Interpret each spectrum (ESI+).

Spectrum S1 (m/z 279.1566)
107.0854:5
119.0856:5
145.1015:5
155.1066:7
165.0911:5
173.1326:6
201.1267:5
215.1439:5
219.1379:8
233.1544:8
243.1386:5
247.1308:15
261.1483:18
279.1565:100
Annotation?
Low-mass fragments fit 155.1066 C9H15O2+, 107.0854 C8H11+. Observed at 7.9 min.

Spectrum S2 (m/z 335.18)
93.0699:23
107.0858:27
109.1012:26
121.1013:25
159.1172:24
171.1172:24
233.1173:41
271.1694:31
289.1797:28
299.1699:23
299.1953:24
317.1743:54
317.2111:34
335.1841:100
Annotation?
Low-mass fragments fit 171.1172 C13H15+, 121.1013 C9H13+, 109.1012 C8H13+, 107.0858 C8H11+, 93.0699 C7H9+. Observed at 7.9 min.

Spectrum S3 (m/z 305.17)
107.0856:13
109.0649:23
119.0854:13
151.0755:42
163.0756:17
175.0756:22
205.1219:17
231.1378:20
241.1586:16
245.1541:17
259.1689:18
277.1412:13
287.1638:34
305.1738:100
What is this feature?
Probably not a sample metabolite as such: calcium adduct ion, CaC13H31NO2S+. Observed at 8.0 min.

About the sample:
Source given for the study: environmental samples
Mass spectrometer: Q Exactive
This injection: extract: PPL solid-phase extraction, methanol elution; latitude and longitude as deposited: 34.85 N, 121.41 W; method: C18 reverse phase, positive ESI, Q Exactive; material: seawater dissolved organic matter
Study: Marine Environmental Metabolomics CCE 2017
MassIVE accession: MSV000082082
